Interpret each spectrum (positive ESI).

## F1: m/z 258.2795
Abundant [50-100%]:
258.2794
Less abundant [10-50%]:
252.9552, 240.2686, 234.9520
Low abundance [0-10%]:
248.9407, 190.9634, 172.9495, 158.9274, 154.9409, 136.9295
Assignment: Best ion formula, uncertain: C16H36NO+. Retention time: 6.2 min.

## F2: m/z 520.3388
Abundant [50-100%]:
184.0725 [C5H15NO4P+]
Less abundant [10-50%]:
459.2467, 313.2713 [C19H37O3+], 185.0770, 146.9801, 104.1064 [C5H14NO+]
Low abundance [0-10%]:
518.3275, 337.2727 [C21H37O3+], 314.2717, 86.0975
Assignment: A weak lead: LPC 18:2, C26H50NO7P, [M+H]+. Retention time: 6.3 min.

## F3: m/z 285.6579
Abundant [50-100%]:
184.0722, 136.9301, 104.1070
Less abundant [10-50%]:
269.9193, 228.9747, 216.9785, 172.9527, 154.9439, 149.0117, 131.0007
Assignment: Reads as inorganic or metal-containing ion. This scan alone may not settle the call. Retention time: 6.4 min.

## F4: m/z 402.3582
Abundant [50-100%]:
283.2634 [C18H35O2+]
Less abundant [10-50%]:
284.2665, 85.0287 [C4H5O2+]
Low abundance [0-10%]:
402.3578 [C23H48NO4+ (precursor)], 400.3429, 341.2692, 285.2698, 144.1010
Assignment: Tentatively 2-hexadecanoyloxyethyl-bis(2-hydroxyethyl)-methylazanium, CCCCCCCCCCCCCCCC(=O)OCC[N+](C)(CCO)CCO or a related isomer (C23H48NO4, [M]+). Retention time: 6.8 min.
Ranked candidates: 2-hexadecanoyloxyethyl-bis(2-hydroxyethyl)-methylazanium, CCCCCCCCCCCCCCCC(=O)OCC[N+](C)(CCO)CCO as [M]+ 0.69; 2-[2-[2-(methylamino)ethoxy]ethoxy]ethyl hexadecanoate, CCCCCCCCCCCCCCCC(=O)OCCOCCOCCNC as [M+H]+ 0.03; something else 0.28

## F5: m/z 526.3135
Abundant [50-100%]:
341.3050 [C21H41O3+], 184.0737 [C5H15NO4P+]
Less abundant [10-50%]:
342.3077
Low abundance [0-10%]:
354.2995 [C21H40NO3+], 185.0774, 173.0204 [C3H10O6P+], 155.0093 [C3H8O5P+], 104.1061 [C5H14NO+], 98.9837 [H4O4P+], 88.0399
Assignment: A weak lead: LPS 18:0, C24H48NO9P, [M+H]+. Retention time: 7.0 min.

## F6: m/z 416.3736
Abundant [50-100%]:
297.2790 [C19H37O2+]
Less abundant [10-50%]:
416.3727 [C24H50NO4+ (precursor)], 298.2833
Low abundance [0-10%]:
414.3580, 368.8687, 329.8853, 302.8870
Assignment: Best ion formula, uncertain: C24H50NO4+. Retention time: 7.0 min.
Ranked candidates for C24H50NO4 [M]+: CCCCCCCCCCCCCCCCC(=O)OCC[N+](C)(CCO)CCO (in silico) 0.11; something else 0.89

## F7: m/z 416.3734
Abundant [50-100%]:
297.2787 [C19H37O2+]
Less abundant [10-50%]:
416.3703, 298.2825
Low abundance [0-10%]:
414.3630, 359.8725, 299.2877, 154.9414, 95.0838, 85.0277 [C4H5O2+]
Assignment: Best ion formula, uncertain: C24H50NO4+. Retention time: 7.1 min.
Ranked candidates for C24H50NO4 [M]+: CCCCCCCCCCCCCCCCC(=O)OCC[N+](C)(CCO)CCO (in silico) 0.11; something else 0.89

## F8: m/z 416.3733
Abundant [50-100%]:
297.2788 [C19H37O2+]
Less abundant [10-50%]:
298.2810, 85.0288 [C4H5O2+]
Low abundance [0-10%]:
416.3752 [C24H50NO4+ (precursor)], 414.3597, 368.8764, 355.2889, 329.8695, 299.2849, 85.1005
Assignment: Best ion formula, uncertain: C24H50NO4+. Retention time: 7.1 min.
Ranked candidates for C24H50NO4 [M]+: CCCCCCCCCCCCCCCCC(=O)OCC[N+](C)(CCO)CCO (in silico) 0.11; something else 0.89

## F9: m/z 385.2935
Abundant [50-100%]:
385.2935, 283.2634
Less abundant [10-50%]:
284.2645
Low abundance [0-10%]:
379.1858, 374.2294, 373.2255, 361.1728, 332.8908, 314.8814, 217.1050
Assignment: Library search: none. Formula candidates: C22H41O5+ 0.16. Retention time: 7.2 min.

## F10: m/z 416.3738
Abundant [50-100%]:
283.2634 [C18H35O2+]
Less abundant [10-50%]:
416.3739 [C24H50NO4+ (precursor)], 284.2673
Low abundance [0-10%]:
414.3501, 368.8713, 355.2137, 320.8788, 298.2787, 297.2772 [C19H37O2+], 285.2733
Assignment: Best ion formula, uncertain: C24H50NO4+. Retention time: 7.2 min.

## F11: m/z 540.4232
Abundant [50-100%]:
340.3218 [C21H42NO2+]
Less abundant [10-50%]:
540.4279 [C31H58NO6+ (precursor)], 341.3268, 283.2620 [C18H35O2+], 123.1159 [C9H15+]
Low abundance [0-10%]:
366.3398, 300.2915, 284.2666, 184.0723, 102.0916 [C5H12NO+]
Assignment: Likely formula C31H57NO6 ([M+H]+, ion C31H58NO6+). Class: Fatty Acyls. Retention time: 7.3 min.
Ranked candidates for C31H57NO6 [M+H]+: CCCCCCCCCCCCCCCC(=O)OCCN1C(C)(C)CC(OC(=O)CCC(=O)O)CC1(C)C (in silico) 0.23; something else 0.77

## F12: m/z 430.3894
Abundant [50-100%]:
311.2946 [C20H39O2+]
Less abundant [10-50%]:
430.3889 [C25H52NO4+ (precursor)], 312.2983
Low abundance [0-10%]:
428.3740, 313.3027, 311.1947, 297.2801, 194.0708, 176.0569, 85.0291
Assignment: Tentatively bis(2-hydroxyethyl)-methyl-(2-octadecanoyloxyethyl)azanium, CCCCCCCCCCCCCCCCCC(=O)OCC[N+](C)(CCO)CCO or a related isomer (C25H52NO4, [M]+). Retention time: 7.6 min.
Ranked candidates: bis(2-hydroxyethyl)-methyl-(2-octadecanoyloxyethyl)azanium, CCCCCCCCCCCCCCCCCC(=O)OCC[N+](C)(CCO)CCO as [M]+ 0.62; 2-(2-prop-2-enoxyethoxy)ethyl octadecanoate, C=CCOCCOCCOC(=O)CCCCCCCCCCCCCCCCC as [M+NH4]+ 0.04; 2-[2-[2-(methylamino)ethoxy]ethoxy]ethyl octadecanoate, CCCCCCCCCCCCCCCCCC(=O)OCCOCCOCCNC as [M+H]+ 0.03; something else 0.31

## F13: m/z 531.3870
Abundant [50-100%]:
531.3866 [C27H56NaO8+ (precursor)]
Less abundant [10-50%]:
311.2949 [C20H39O2+]
Low abundance [0-10%]:
408.3464, 349.1838, 331.2163, 312.2983, 311.2154, 246.9773, 206.0676, 102.0906
Assignment: Likely formula C27H56O8 ([M+Na]+, ion C27H56NaO8+). Class: Organooxygen compounds. This ion alone may not settle the call. Retention time: 7.6 min.

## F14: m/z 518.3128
Abundant [50-100%]:
438.3556 [C24H49NNaO4+]
Less abundant [10-50%]:
439.3571, 311.2945 [C20H39O2+], 132.1023 [C6H14NO2+]
Low abundance [0-10%]:
515.3530, 479.3296, 440.3669, 398.3626, 317.2034, 312.3015
Assignment: Likely formula C24H49NO7S ([M+Na]+, ion C24H49NNaO7S+). Retention time: 7.6 min.
Ranked candidates for C24H49NO7S [M+Na]+: CCCCCCCCCCCCCCCCCC(=O)OCCN(CCO)CCOS(=O)(=O)O (in silico) 0.21; something else 0.79

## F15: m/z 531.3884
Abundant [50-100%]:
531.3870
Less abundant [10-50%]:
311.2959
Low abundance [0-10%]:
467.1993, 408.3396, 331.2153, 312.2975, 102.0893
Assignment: Best ion formula, uncertain: C27H56NaO8+. This ion alone may not settle the call. Retention time: 7.6 min.

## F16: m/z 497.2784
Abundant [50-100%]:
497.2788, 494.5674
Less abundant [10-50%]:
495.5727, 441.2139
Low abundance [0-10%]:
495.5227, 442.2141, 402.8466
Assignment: Best ion formula, uncertain: C24H41N4O5S+. This scan alone may not settle the call. Retention time: 7.8 min.

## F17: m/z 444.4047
Abundant [50-100%]:
311.2943 [C20H39O2+]
Less abundant [10-50%]:
444.4073 [C26H54NO4+ (precursor)], 312.2970
Low abundance [0-10%]:
326.3162, 325.3107 [C21H41O2+], 313.3024, 262.9227
Assignment: Best ion formula, uncertain: C26H54NO4+. Retention time: 7.9 min.
Ranked candidates for C26H54NO4 [M]+: CCCCCCCCCCCCCCCCCC(=O)OCC[N+](C)(C)CCOCCO (in silico) 0.11; something else 0.89

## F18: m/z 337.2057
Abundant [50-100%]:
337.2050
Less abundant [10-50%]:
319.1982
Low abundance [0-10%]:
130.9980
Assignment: Best ion formula, uncertain: C19H30ClN2O+. This scan alone may not settle the call. Retention time: 8.0 min.

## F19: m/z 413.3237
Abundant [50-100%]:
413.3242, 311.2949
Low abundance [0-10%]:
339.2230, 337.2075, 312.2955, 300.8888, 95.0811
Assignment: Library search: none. Formula candidates: C24H45O5+ 0.11. Retention time: 8.0 min.

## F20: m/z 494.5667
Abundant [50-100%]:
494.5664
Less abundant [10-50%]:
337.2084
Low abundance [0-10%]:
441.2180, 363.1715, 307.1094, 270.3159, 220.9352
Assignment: Best ion formula, uncertain: C34H72N+. Retention time: 8.0 min.

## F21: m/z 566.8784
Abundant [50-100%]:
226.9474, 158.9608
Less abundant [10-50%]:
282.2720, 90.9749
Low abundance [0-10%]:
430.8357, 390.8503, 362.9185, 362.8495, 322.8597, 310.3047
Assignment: Reads as inorganic or metal-containing ion. Retention time: 9.6 min.

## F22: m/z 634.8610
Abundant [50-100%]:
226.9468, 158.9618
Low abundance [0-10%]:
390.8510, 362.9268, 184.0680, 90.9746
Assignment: Reads as inorganic or metal-containing ion. Retention time: 9.6 min.

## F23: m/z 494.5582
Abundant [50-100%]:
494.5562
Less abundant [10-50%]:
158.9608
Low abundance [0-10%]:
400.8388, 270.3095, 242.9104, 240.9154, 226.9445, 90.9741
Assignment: Reads as inorganic or metal-containing ion. Retention time: 9.6 min.

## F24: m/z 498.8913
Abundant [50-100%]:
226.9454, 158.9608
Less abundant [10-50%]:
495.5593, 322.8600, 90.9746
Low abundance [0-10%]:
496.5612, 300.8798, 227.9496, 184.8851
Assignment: Reads as inorganic or metal-containing ion. Retention time: 9.9 min.

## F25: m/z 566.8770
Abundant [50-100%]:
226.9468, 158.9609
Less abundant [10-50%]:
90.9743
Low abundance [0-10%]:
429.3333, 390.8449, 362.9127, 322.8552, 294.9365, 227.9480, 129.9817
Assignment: Reads as inorganic or metal-containing ion. Retention time: 10.1 min.

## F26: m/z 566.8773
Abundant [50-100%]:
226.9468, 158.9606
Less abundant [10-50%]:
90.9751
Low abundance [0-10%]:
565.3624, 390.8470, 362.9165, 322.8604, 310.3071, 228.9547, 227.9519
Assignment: Reads as inorganic or metal-containing ion. Retention time: 10.1 min.

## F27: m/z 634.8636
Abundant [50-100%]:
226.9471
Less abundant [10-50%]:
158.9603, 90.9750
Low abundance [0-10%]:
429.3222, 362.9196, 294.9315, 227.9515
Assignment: Reads as inorganic or metal-containing ion. Retention time: 10.1 min.

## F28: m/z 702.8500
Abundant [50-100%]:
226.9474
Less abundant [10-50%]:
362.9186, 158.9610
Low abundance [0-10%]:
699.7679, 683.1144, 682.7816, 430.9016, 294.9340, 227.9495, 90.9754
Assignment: Likely salt cluster ion: C7H14O21P2Na9+. Retention time: 10.2 min.

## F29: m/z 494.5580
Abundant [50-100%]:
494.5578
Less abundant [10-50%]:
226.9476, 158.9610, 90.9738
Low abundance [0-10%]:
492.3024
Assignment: Reads as inorganic or metal-containing ion. Retention time: 10.3 min.

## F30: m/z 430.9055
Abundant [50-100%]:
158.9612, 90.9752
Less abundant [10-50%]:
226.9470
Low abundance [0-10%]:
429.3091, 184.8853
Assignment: Reads as inorganic or metal-containing ion. Retention time: 10.4 min.

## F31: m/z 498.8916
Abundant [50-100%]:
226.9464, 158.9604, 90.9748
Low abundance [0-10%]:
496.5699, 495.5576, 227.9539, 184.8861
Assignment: Reads as inorganic or metal-containing ion. Retention time: 10.4 min.

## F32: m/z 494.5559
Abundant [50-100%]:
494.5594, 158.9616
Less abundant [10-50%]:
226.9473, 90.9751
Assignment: Reads as inorganic or metal-containing ion. Retention time: 10.6 min.

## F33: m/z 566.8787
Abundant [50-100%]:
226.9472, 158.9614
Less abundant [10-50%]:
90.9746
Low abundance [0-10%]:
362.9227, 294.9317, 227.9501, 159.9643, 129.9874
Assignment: Reads as inorganic or metal-containing ion. Retention time: 10.6 min.

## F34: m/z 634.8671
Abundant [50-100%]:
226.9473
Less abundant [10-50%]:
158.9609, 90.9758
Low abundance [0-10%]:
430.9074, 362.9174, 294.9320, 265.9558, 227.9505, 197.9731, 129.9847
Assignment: Reads as inorganic or metal-containing ion. Retention time: 10.7 min.

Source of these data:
Source: Mus musculus
Acquired on: impact
Study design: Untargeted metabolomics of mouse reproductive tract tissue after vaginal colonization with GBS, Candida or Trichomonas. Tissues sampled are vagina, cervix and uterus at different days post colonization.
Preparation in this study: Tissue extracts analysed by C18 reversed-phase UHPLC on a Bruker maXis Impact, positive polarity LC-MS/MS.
Method: C18 RP-UHPLC positive maXis Impact
Material: uterus
Treatment: Candida colonization
